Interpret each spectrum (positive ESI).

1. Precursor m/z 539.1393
72.1013 ... 0.045
93.9260 ... 0.050
97.0292 ... 0.054 [C5H5O2+]
136.0275 ... 0.050
207.0384 ... 0.049
221.1101 ... 0.058
319.0450 ... 0.400 [C15H11O8+]
325.9761 ... 0.045
344.0536 ... 0.239
347.0396 ... 1.000 [C16H11O9+ (C8H16O5 lost)]
362.0637 ... 0.305 [C17H14O9+•]
377.0863 ... 0.439 [C18H17O9+ (C6H10O5 lost)]
Interpretation: Likely formula C24H26O14 ([M+H]+, ion C24H27O14+). Likely class: Flavonoids. Eluted at 2.7 min.
Ranked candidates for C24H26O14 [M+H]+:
9% Isolimocitrol 3-glucoside, COc1ccc(-c2oc3c(OC)c(O)c(OC)c(O)c3c(=O)c2OC2OC(CO)C(O)C(O)C2O)cc1O
7% COc1cc(-c2oc3c(OC)c(O)c(OC)c(O)c3c(=O)c2OC2OC(CO)C(O)C(O)C2O)ccc1O
84% other

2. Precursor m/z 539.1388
61.0286 ... 0.037
69.0336 ... 0.066 [C4H5O+]
81.0336 ... 0.036
85.0284 ... 0.153 [C4H5O2+]
97.0285 ... 0.056 [C5H5O2+]
316.0571 ... 0.030
319.0445 ... 0.456 [C15H11O8+]
344.0524 ... 0.300 [C17H12O8+•]
347.0394 ... 1.000 [C16H11O9+ (C8H16O5 lost)]
362.0627 ... 0.414 [C17H14O9+•]
377.0863 ... 0.453 [C18H17O9+ (C6H10O5 lost)]
Interpretation: Likely formula C24H26O14 ([M+H]+, ion C24H27O14+). Likely class: Flavonoids. Eluted at 2.7 min.
Ranked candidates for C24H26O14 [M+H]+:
9% Isolimocitrol 3-glucoside, COc1ccc(-c2oc3c(OC)c(O)c(OC)c(O)c3c(=O)c2OC2OC(CO)C(O)C(O)C2O)cc1O
7% COc1cc(-c2oc3c(OC)c(O)c(OC)c(O)c3c(=O)c2OC2OC(CO)C(O)C(O)C2O)ccc1O
84% other

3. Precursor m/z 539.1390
61.0286 ... 0.034
69.0336 ... 0.062 [C4H5O+]
81.0333 ... 0.025
85.0284 ... 0.141 [C4H5O2+]
97.0284 ... 0.048 [C5H5O2+]
316.0583 ... 0.033
319.0446 ... 0.454 [C15H11O8+]
344.0524 ... 0.285 [C17H12O8+•]
347.0394 ... 1.000 [C16H11O9+ (C8H16O5 lost)]
362.0626 ... 0.372 [C17H14O9+•]
377.0862 ... 0.449 [C18H17O9+ (C6H10O5 lost)]
Interpretation: Likely formula C24H26O14 ([M+H]+, ion C24H27O14+). Likely class: Flavonoids. Eluted at 2.7 min.
Ranked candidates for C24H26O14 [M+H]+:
9% Isolimocitrol 3-glucoside, COc1ccc(-c2oc3c(OC)c(O)c(OC)c(O)c3c(=O)c2OC2OC(CO)C(O)C(O)C2O)cc1O
7% COc1cc(-c2oc3c(OC)c(O)c(OC)c(O)c3c(=O)c2OC2OC(CO)C(O)C(O)C2O)ccc1O
84% other

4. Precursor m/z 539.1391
69.0334 ... 0.054 [C4H5O+]
85.0285 ... 0.130 [C4H5O2+]
97.0284 ... 0.065 [C5H5O2+]
316.0584 ... 0.020
319.0447 ... 0.474 [C15H11O8+]
344.0525 ... 0.319 [C17H12O8+•]
347.0395 ... 1.000 [C16H11O9+ (C8H16O5 lost)]
362.0628 ... 0.446 [C17H14O9+•]
377.0861 ... 0.498 [C18H17O9+ (C6H10O5 lost)]
Interpretation: Likely formula C24H26O14 ([M+H]+, ion C24H27O14+). Eluted at 2.7 min.
Ranked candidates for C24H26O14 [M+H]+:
9% Isolimocitrol 3-glucoside, COc1ccc(-c2oc3c(OC)c(O)c(OC)c(O)c3c(=O)c2OC2OC(CO)C(O)C(O)C2O)cc1O
7% COc1cc(-c2oc3c(OC)c(O)c(OC)c(O)c3c(=O)c2OC2OC(CO)C(O)C(O)C2O)ccc1O
84% other

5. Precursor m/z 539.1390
69.0335 ... 0.022
81.0330 ... 0.025
85.0285 ... 0.154 [C4H5O2+]
97.0282 ... 0.029
304.2516 ... 0.031
319.0449 ... 0.495 [C15H11O8+]
344.0522 ... 0.245 [C17H12O8+•]
347.0393 ... 1.000 [C16H11O9+ (C8H16O5 lost)]
362.0633 ... 0.385 [C17H14O9+•]
377.0858 ... 0.443 [C18H17O9+ (C6H10O5 lost)]
Interpretation: Likely formula C24H26O14 ([M+H]+, ion C24H27O14+). Eluted at 2.8 min.
Ranked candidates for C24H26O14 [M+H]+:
9% Isolimocitrol 3-glucoside, COc1ccc(-c2oc3c(OC)c(O)c(OC)c(O)c3c(=O)c2OC2OC(CO)C(O)C(O)C2O)cc1O
7% COc1cc(-c2oc3c(OC)c(O)c(OC)c(O)c3c(=O)c2OC2OC(CO)C(O)C(O)C2O)ccc1O
84% other

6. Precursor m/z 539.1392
69.0335 ... 0.047 [C4H5O+]
85.0284 ... 0.124 [C4H5O2+]
87.9852 ... 0.026
97.0282 ... 0.030
114.0469 ... 0.027
142.0607 ... 0.024
149.0097 ... 0.031
166.8630 ... 0.027
239.7826 ... 0.028
319.0452 ... 0.426 [C15H11O8+]
321.9907 ... 0.028
344.0534 ... 0.270 [C17H12O8+•]
347.0394 ... 1.000 [C16H11O9+ (C8H16O5 lost)]
362.0624 ... 0.380 [C17H14O9+•]
377.0860 ... 0.328 [C18H17O9+ (C6H10O5 lost)]
472.2807 ... 0.029
473.7540 ... 0.032
523.8531 ... 0.025
Interpretation: Likely formula C24H26O14 ([M+H]+, ion C24H27O14+). Likely class: Flavonoids. Eluted at 2.8 min.
Ranked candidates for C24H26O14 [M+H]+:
9% Isolimocitrol 3-glucoside, COc1ccc(-c2oc3c(OC)c(O)c(OC)c(O)c3c(=O)c2OC2OC(CO)C(O)C(O)C2O)cc1O
7% COc1cc(-c2oc3c(OC)c(O)c(OC)c(O)c3c(=O)c2OC2OC(CO)C(O)C(O)C2O)ccc1O
84% other

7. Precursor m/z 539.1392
85.0286 ... 0.078 [C4H5O2+]
185.8074 ... 0.046
319.0438 ... 0.399 [C15H11O8+]
344.0529 ... 0.252 [C17H12O8+•]
347.0393 ... 1.000 [C16H11O9+ (C8H16O5 lost)]
362.0628 ... 0.373 [C17H14O9+•]
377.0883 ... 0.394
407.9396 ... 0.037
Interpretation: Likely formula C24H26O14 ([M+H]+, ion C24H27O14+). Eluted at 2.8 min.
Ranked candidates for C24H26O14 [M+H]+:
9% Isolimocitrol 3-glucoside, COc1ccc(-c2oc3c(OC)c(O)c(OC)c(O)c3c(=O)c2OC2OC(CO)C(O)C(O)C2O)cc1O
7% COc1cc(-c2oc3c(OC)c(O)c(OC)c(O)c3c(=O)c2OC2OC(CO)C(O)C(O)C2O)ccc1O
84% other

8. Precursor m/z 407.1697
69.0338 ... 0.162 [C4H5O+]
159.1158 ... 0.092 [C12H15+]
175.1120 ... 0.079 [C12H15O+]
185.0963 ... 0.163 [C13H13O+]
187.1115 ... 1.000 [C13H15O+]
197.0964 ... 0.189 [C14H13O+]
203.1059 ... 0.076 [C13H15O2+]
213.0911 ... 0.256 [C14H13O2+ (C7H14O6 lost)]
215.0710 ... 0.072 [C13H11O3+ (C8H16O5 lost)]
215.1064 ... 0.371 [C14H15O2+ (C7H12O6 lost)]
225.0905 ... 0.067 [C15H13O2+ (C6H14O6 lost)]
241.0828 ... 0.068
245.1170 ... 0.925 [C15H17O3+ (C6H10O5 lost)]
245.1529 ... 0.180 [C16H21O2+ (C5H6O6 lost)]
255.1378 ... 0.077 [C17H19O2+ (C4H8O6 lost)]
259.0973 ... 0.089 [C15H15O4+ (C6H12O4 lost)]
273.1496 ... 0.103
283.1331 ... 0.185 [C18H19O3+ (C3H8O5 lost)]
Interpretation: Likely formula C21H26O8 ([M+H]+, ion C21H27O8+). Eluted at 3.0 min.

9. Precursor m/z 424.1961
55.0545 ... 1.000 [C4H7+]
69.0335 ... 0.471 [C4H5O+]
128.0623 ... 0.317 [C10H8+•]
129.0697 ... 0.489 [C10H9+]
141.0701 ... 0.330 [C11H9+]
143.0856 ... 0.439 [C11H11+]
165.0702 ... 0.251 [C13H9+]
167.0857 ... 0.362 [C13H11+]
169.0646 ... 0.291 [C12H9O+]
169.1014 ... 0.317 [C13H13+]
171.0804 ... 0.440 [C12H11O+]
181.1011 ... 0.264 [C14H13+]
183.0805 ... 0.262 [C13H11O+]
195.0808 ... 0.249 [C14H11O+]
197.0600 ... 0.259 [C13H9O2+]
197.0942 ... 0.426
199.0755 ... 0.314 [C13H11O2+]
225.0912 ... 0.265 [C15H13O2+ (C6H17NO6 lost)]
Interpretation: Likely formula C21H26O8 ([M+NH4]+, ion C21H30NO8+). Eluted at 4.3 min.

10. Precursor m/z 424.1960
55.0545 ... 0.556 [C4H7+]
83.0855 ... 0.439 [C6H11+]
171.0803 ... 0.298 [C12H11O+]
185.0958 ... 0.327 [C13H13O+]
187.1118 ... 0.233 [C13H15O+]
197.0956 ... 0.589 [C14H13O+]
199.1113 ... 0.260 [C14H15O+]
209.0959 ... 0.280 [C15H13O+]
213.0904 ... 0.293 [C14H13O2+]
215.0687 ... 0.267
215.9473 ... 0.380
227.1056 ... 0.372 [C15H15O2+ (C6H15NO6 lost)]
231.0649 ... 0.712 [C13H11O4+ (C8H19NO4 lost)]
243.0649 ... 0.713
243.1006 ... 0.286 [C15H15O3+ (C6H15NO5 lost)]
257.0818 ... 0.259
267.1372 ... 0.290 [C18H19O2+ (C3H11NO6 lost)]
313.1430 ... 1.000 [C19H21O4+ (C2H9NO4 lost)]
Interpretation: Likely formula C21H26O8 ([M+NH4]+, ion C21H30NO8+). A better scan would help confirm this. Eluted at 4.3 min.
Ranked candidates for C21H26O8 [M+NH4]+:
10% COC1C2=C(C(=O)C3(O)OCC(C)C3(O)C2=O)C23CCCC(C)(C)C2C1OC3=O
90% other

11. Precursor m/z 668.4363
83.0491 ... 0.502 [C5H7O+]
95.0855 ... 0.363 [C7H11+]
107.0854 ... 0.340 [C8H11+]
119.0857 ... 0.302 [C9H11+]
133.1005 ... 0.292 [C10H13+]
147.1171 ... 0.415 [C11H15+]
149.1325 ... 0.294 [C11H17+]
159.1169 ... 0.353 [C12H15+]
161.1326 ... 0.448 [C12H17+]
175.1480 ... 0.413 [C13H19+]
177.1634 ... 0.441 [C13H21+]
187.1479 ... 0.760 [C14H19+]
189.1636 ... 0.756 [C14H21+]
201.1637 ... 1.000 [C15H21+]
203.1797 ... 0.693 [C15H23+]
205.1589 ... 0.372 [C14H21O+]
213.1634 ... 0.300 [C16H21+]
407.3313 ... 0.578
Interpretation: Likely formula C36H58O10 ([M+NH4]+, ion C36H62NO10+). Eluted at 5.3 min.
Ranked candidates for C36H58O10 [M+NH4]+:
12% Pedunculoside, CC1CCC2(C(=O)OC3OC(CO)C(O)C(O)C3O)CCC3(C)C(=CCC4C5(C)CCC(O)C(C)(CO)C5CCC43C)C2C1(C)O
7% CC1(C)CCC2(C(=O)OC3OC(CO)C(O)C(O)C3O)CCC3(C)C(=CCC4C5(C)CC(O)C(O)C(C)(C)C5CCC43C)C2C1O
6% CC1(C)CCC2(C(=O)O)CCC3(C)C(=CCC4C5(C)CC(O)C(OC6OC(CO)C(O)C(O)C6O)C(C)(CO)C5CCC43C)C2C1
75% other

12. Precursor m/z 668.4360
83.0492 ... 0.525 [C5H7O+]
95.0855 ... 0.462 [C7H11+]
107.0854 ... 0.384 [C8H11+]
125.0958 ... 0.367 [C8H13O+]
147.1168 ... 0.394 [C11H15+]
159.1171 ... 0.344 [C12H15+]
161.1324 ... 0.392 [C12H17+]
175.1480 ... 0.501 [C13H19+]
177.1639 ... 0.428 [C13H21+]
187.1483 ... 0.657 [C14H19+]
189.1638 ... 0.810 [C14H21+]
201.1635 ... 1.000 [C15H21+]
203.1796 ... 0.691 [C15H23+]
205.1583 ... 0.440 [C14H21O+]
213.1638 ... 0.410 [C16H21+]
215.1802 ... 0.357 [C16H23+]
217.1586 ... 0.303 [C15H21O+]
407.3313 ... 0.716
Interpretation: Likely formula C36H58O10 ([M+NH4]+, ion C36H62NO10+). Eluted at 5.3 min.
Ranked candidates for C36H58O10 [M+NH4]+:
12% Pedunculoside, CC1CCC2(C(=O)OC3OC(CO)C(O)C(O)C3O)CCC3(C)C(=CCC4C5(C)CCC(O)C(C)(CO)C5CCC43C)C2C1(C)O
7% CC1(C)CCC2(C(=O)OC3OC(CO)C(O)C(O)C3O)CCC3(C)C(=CCC4C5(C)CC(O)C(O)C(C)(C)C5CCC43C)C2C1O
6% CC1(C)CCC2(C(=O)O)CCC3(C)C(=CCC4C5(C)CC(O)C(OC6OC(CO)C(O)C(O)C6O)C(C)(CO)C5CCC43C)C2C1
75% other

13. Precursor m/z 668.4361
83.0492 ... 0.529 [C5H7O+]
93.0700 ... 0.446 [C7H9+]
95.0855 ... 0.726 [C7H11+]
107.0856 ... 0.796 [C8H11+]
109.1014 ... 0.514 [C8H13+]
119.0854 ... 0.648 [C9H11+]
121.1011 ... 0.518 [C9H13+]
133.1011 ... 0.628 [C10H13+]
145.1012 ... 0.491 [C11H13+]
147.1166 ... 0.544 [C11H15+]
159.1170 ... 0.630 [C12H15+]
161.1322 ... 0.433 [C12H17+]
175.1480 ... 0.596 [C13H19+]
187.1481 ... 0.678 [C14H19+]
189.1634 ... 0.854 [C14H21+]
201.1634 ... 1.000 [C15H21+]
203.1792 ... 0.683 [C15H23+]
215.1792 ... 0.501 [C16H23+]
Interpretation: Likely formula C36H58O10 ([M+NH4]+, ion C36H62NO10+). Eluted at 5.3 min.
Ranked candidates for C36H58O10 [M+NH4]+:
12% Pedunculoside, CC1CCC2(C(=O)OC3OC(CO)C(O)C(O)C3O)CCC3(C)C(=CCC4C5(C)CCC(O)C(C)(CO)C5CCC43C)C2C1(C)O
7% CC1(C)CCC2(C(=O)OC3OC(CO)C(O)C(O)C3O)CCC3(C)C(=CCC4C5(C)CC(O)C(O)C(C)(C)C5CCC43C)C2C1O
6% CC1(C)CCC2(C(=O)O)CCC3(C)C(=CCC4C5(C)CC(O)C(OC6OC(CO)C(O)C(O)C6O)C(C)(CO)C5CCC43C)C2C1
75% other

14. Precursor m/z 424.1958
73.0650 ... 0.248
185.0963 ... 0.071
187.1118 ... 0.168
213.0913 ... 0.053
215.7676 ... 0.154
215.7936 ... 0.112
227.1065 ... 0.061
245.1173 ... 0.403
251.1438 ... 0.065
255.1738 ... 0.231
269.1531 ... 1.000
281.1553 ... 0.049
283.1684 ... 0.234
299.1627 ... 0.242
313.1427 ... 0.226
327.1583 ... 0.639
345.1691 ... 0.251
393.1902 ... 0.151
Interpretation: Ranked ion formulas (unconfirmed): C21H30NO8+ (score 0.72, explains 78%). If C21H30NO8+: peaks explained: 345.1691 C20H25O5+, 327.1583 C20H23O4+, 313.1427 C19H21O4+, 283.1684 C19H23O2+, 269.1531 C18H21O2+, 255.1738 C18H23O+, 251.1438 C18H19O+, 245.1173 C15H17O3+, 227.1065 C15H15O2+, 213.0913 C14H13O2+, 187.1118 C13H15O+, 185.0963 C13H13O+, 73.0650 C4H9O+. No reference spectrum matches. Eluted at 5.5 min.

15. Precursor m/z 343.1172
253.0851 ... 0.012
281.0804 ... 0.029 [C17H13O4+ (C2H6O2 lost)]
282.0883 ... 0.328 [C17H14O4+•]
297.0754 ... 0.109 [C17H13O5+ (C2H6O lost)]
299.0909 ... 0.170 [C17H15O5+ (C2H4O lost)]
309.0751 ... 0.037 [C18H13O5+ (CH6O lost)]
310.0832 ... 0.123 [C18H14O5+•]
311.0906 ... 0.025 [C18H15O5+ (CH4O lost)]
312.0985 ... 0.008
313.0701 ... 0.324 [C17H13O6+ (C2H6 lost)]
327.0857 ... 0.109 [C18H15O6+ (CH4 lost)]
328.0937 ... 0.243 [C18H16O6+•]
343.1171 ... 1.000 [C19H19O6+ precursor]
Interpretation: Likely formula C19H18O6 ([M+H]+, ion C19H19O6+). Likely class: Flavonoids. Eluted at 5.6 min.
Ranked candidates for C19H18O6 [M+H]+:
11% zapotin, COc1cccc(OC)c1-c1cc(=O)c2c(OC)c(OC)ccc2o1
89% other

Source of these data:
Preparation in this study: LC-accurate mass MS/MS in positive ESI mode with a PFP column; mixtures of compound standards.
Run type: standard
Method: positive ESI, PFP column
Material: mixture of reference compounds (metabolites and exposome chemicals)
Title: 2022 CASMI Contest - Raw Data
